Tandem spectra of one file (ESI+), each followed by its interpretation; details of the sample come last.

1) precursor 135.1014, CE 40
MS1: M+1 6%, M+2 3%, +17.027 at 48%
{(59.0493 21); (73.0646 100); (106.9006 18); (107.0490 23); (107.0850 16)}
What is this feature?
Ion C6H15O3+, likely [M+H]+ of C6H14O3; structure open. Class: Organooxygen compounds. Elutes at 64 s.
Assigned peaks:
  59.0493 = C3H7O+ (loss of C3H8O2)
  73.0646 = C4H9O+ (loss of C2H6O2)
Possible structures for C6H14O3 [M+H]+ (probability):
  Diglyme, COCCOCCOC 0.30
  1,2,6-Hexanetriol, OCCCCC(O)CO 0.21
  2-(2-Ethoxyethoxy)ethanol, CCOCCOCCO 0.09
  none of these 0.40

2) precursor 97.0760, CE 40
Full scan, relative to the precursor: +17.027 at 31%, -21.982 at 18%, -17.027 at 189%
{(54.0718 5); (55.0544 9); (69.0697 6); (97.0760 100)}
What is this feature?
The ion is C5H9N2+. Elutes at 65 s.

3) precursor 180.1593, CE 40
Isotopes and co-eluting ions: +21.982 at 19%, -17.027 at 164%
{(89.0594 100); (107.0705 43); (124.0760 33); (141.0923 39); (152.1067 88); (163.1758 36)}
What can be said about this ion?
Tentative composition C8H22NO3+. Elutes at 65 s.

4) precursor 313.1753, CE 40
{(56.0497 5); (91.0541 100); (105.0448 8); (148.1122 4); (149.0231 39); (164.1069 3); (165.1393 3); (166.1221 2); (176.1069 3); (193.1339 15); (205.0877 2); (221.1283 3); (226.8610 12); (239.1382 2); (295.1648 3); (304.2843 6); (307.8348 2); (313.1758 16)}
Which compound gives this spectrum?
Candidate ion formulas, none certain: C15H25N2O5+ 0.95. If right, neutral C15H24N2O5, [M+H]+. Under C15H25N2O5+: assigned ions: 193.1339 C11H17N2O+, 149.0231 C8H5O3+, 105.0448 C6H5N2+, 91.0541 C7H7+, 56.0497 C3H6N+. The spectrum may be mixed. Elutes at 65 s.

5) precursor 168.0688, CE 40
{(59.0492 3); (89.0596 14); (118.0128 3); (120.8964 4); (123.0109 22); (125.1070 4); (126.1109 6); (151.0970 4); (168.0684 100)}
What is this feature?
Tentative composition C5H14NO3S+. The spectrum may be mixed. Elutes at 67 s.
Assigned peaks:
  59.0492 = C3H7O+ (loss of C2H7NO2S)
  89.0596 = C4H9O2+ (loss of CH5NOS)
  123.0109 = C3H7O3S+ (loss of C2H7N)
  168.0684 = precursor

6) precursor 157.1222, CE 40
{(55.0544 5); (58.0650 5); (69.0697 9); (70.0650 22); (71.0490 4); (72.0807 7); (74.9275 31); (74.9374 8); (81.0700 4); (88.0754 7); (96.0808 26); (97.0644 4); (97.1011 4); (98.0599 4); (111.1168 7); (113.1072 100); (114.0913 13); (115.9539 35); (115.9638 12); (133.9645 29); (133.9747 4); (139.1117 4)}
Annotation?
Low-mass fragments fit 114.0913 C6H12NO+, 113.1072 C6H13N2+, 111.1168 C8H15+, 96.0808 C6H10N+, 88.0754 C4H10NO+, 69.0697 C5H9+, 55.0544 C4H7+. The spectrum may be mixed. Elutes at 67 s.

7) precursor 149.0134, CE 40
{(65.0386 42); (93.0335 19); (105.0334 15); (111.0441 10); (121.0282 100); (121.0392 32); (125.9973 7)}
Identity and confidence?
No annotation. The spectrum may be mixed. Elutes at 67 s.

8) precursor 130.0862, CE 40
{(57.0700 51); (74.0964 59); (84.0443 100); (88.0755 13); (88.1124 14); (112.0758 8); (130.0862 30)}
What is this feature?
Ion C6H12NO2+, likely [M+H]+ of C6H11NO2; structure open. The spectrum may be mixed. Elutes at 67 s.
Assigned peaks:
  57.0700 = C4H9+ (loss of C2H3NO2)
  74.0964 = C4H12N+ (loss of C2O2)
  84.0443 = C4H6NO+ (loss of C2H6O)
  88.0755 = C4H10NO+ (loss of C2H2O)
  112.0758 = C6H10NO+ (loss of H2O)
  130.0862 = precursor

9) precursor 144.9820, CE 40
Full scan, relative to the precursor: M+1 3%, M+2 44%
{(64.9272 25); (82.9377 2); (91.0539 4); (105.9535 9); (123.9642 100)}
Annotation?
Likely inorganic or metal-containing ion. Elutes at 68 s.

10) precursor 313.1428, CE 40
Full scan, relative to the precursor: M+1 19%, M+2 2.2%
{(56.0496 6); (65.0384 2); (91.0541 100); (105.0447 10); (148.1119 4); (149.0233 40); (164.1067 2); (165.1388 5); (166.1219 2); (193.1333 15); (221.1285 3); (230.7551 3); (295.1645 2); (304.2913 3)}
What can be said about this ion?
Likely Benzyl butyl phthalate, CCCCOC(=O)c1ccccc1C(=O)OCc1ccccc1 or a close isomer (C19H20O4, [M+H]+). Class: Benzene and substituted derivatives. A better scan would help confirm this. Elutes at 68 s.
Assigned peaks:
  91.0541 = C7H7+
  149.0233 = C8H5O3+ (loss of C11H16O)
Possible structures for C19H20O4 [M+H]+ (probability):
  Benzyl butyl phthalate, CCCCOC(=O)c1ccccc1C(=O)OCc1ccccc1 0.87
  none of these 0.13

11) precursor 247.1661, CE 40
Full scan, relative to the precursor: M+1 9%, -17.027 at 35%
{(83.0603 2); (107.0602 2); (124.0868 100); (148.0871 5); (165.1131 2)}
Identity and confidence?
Tentative composition C12H19N6+. Elutes at 68 s.
Assigned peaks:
  124.0868 = C6H10N3+ (loss of C6H9N3)
  148.0871 = C8H10N3+ (loss of C4H9N3)

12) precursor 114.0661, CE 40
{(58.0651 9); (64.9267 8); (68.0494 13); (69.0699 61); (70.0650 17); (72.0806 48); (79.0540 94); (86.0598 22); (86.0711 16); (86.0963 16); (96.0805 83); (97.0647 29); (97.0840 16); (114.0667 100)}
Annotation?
Tentative composition C4H8N3O+. The call may need more than this one scan. The spectrum may be mixed. Elutes at 68 s.

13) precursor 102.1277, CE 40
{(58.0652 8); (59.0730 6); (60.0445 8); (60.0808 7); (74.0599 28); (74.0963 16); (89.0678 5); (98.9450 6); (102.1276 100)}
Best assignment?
The ion is C6H16N+. Possibly formed in the source. The spectrum may be mixed. Elutes at 68 s.

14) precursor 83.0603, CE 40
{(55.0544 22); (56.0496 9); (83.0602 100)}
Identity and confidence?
Ion C4H7N2+, likely [M+H]+ of C4H6N2; structure open. Elutes at 69 s.

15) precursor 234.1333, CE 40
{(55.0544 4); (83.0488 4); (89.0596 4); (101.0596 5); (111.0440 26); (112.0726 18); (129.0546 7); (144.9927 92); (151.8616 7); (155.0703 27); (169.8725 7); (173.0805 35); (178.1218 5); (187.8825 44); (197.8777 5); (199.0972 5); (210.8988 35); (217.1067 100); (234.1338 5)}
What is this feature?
Likely Lactone G (AA-DEG), O=C1CCCCC(=O)OCCOCCO1 or a close isomer (C10H16O5, [M+NH4]+). The spectrum may be mixed. Elutes at 69 s.

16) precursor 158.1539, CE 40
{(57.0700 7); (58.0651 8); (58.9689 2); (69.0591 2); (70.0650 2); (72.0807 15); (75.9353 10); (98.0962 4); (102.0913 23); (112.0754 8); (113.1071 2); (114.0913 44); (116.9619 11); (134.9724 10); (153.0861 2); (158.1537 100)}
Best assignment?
Ion C9H20NO+, likely [M+H]+ of C9H19NO; structure open. The spectrum may be mixed. Elutes at 69 s.
Assigned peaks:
  57.0700 = C4H9+ (loss of C5H11NO)
  58.0651 = C3H8N+ (loss of C6H12O)
  70.0650 = C4H8N+ (loss of C5H12O)
  72.0807 = C4H10N+ (loss of C5H10O)
  98.0962 = C6H12N+ (loss of C3H8O)
  102.0913 = C5H12NO+ (loss of C4H8)
  114.0913 = C6H12NO+ (loss of C3H8)
  158.1537 = precursor

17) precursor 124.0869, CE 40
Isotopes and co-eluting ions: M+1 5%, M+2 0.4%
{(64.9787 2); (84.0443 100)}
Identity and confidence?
Tentative composition C6H10N3+. Much of the strong signal is not assigned to this ion. Elutes at 71 s.

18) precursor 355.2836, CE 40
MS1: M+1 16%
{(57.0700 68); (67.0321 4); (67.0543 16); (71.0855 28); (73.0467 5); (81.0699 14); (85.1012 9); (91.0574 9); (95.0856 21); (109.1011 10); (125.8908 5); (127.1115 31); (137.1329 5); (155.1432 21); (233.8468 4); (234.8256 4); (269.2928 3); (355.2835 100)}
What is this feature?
The ion is C21H39O4+. Elutes at 71 s.
Assigned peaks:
  57.0700 = C4H9+
  67.0543 = C5H7+
  71.0855 = C5H11+
  81.0699 = C6H9+
  85.1012 = C6H13+
  95.0856 = C7H11+
  109.1011 = C8H13+
  127.1115 = C8H15O+
  137.1329 = C10H17+
  155.1432 = C10H19O+
  355.2835 = precursor

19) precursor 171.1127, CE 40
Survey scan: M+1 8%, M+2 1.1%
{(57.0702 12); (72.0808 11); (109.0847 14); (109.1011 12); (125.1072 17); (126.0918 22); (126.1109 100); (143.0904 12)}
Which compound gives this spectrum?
Ion C8H15N2O2+, likely [M+H]+ of C8H14N2O2; structure open. Much of the strong signal is not assigned to this ion. Elutes at 72 s.

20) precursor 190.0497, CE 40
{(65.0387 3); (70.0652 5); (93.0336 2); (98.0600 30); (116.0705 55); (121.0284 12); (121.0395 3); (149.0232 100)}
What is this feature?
Tentative composition C10H8NO3+. The spectrum may be mixed. Elutes at 73 s.
Assigned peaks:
  121.0284 = C7H5O2+ (loss of C3H3NO)
  149.0232 = C8H5O3+ (loss of C2H3N)

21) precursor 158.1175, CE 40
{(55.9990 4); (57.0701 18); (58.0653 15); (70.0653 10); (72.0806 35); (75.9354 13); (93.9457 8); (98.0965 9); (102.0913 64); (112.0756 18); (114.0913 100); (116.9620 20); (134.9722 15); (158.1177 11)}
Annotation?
Ion C8H16NO2+, likely [M+H]+ of C8H15NO2; structure open. The spectrum may be mixed. Elutes at 73 s.
Assigned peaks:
  57.0701 = C4H9+ (loss of C4H7NO2)
  58.0653 = C3H8N+ (loss of C5H8O2)
  70.0653 = C4H8N+ (loss of C4H8O2)
  72.0806 = C4H10N+ (loss of C4H6O2)
  98.0965 = C6H12N+ (loss of C2H4O2)
  102.0913 = C5H12NO+ (loss of C3H4O)
  112.0756 = C6H10NO+ (loss of C2H6O)
  114.0913 = C6H12NO+ (loss of C2H4O)
  158.1177 = precursor

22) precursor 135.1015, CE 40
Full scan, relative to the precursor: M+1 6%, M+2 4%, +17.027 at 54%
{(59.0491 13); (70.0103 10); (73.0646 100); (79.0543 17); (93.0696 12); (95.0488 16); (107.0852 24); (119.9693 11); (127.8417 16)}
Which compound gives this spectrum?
Ion C6H15O3+, likely [M+H]+ of C6H14O3; structure open. A better scan would help confirm this. Elutes at 75 s.
Assigned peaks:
  59.0491 = C3H7O+ (loss of C3H8O2)
  73.0646 = C4H9O+ (loss of C2H6O2)
Possible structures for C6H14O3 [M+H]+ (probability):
  1,2,6-Hexanetriol, OCCCCC(O)CO 0.31
  Diglyme, COCCOCCOC 0.17
  1-(1-methoxypropoxy)ethanol, CCC(OC)OC(C)O 0.06
  none of these 0.46

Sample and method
MS platform: Thermo Q Exactive HF-X Orbitrap
Method: data-dependent MS/MS, positive mode
Run type: pooled QC
Sample metadata: chromatography: HILIC; SeQuant ZIC- pHILIC (150 x 2.1mm,5um); material: Brain
Project: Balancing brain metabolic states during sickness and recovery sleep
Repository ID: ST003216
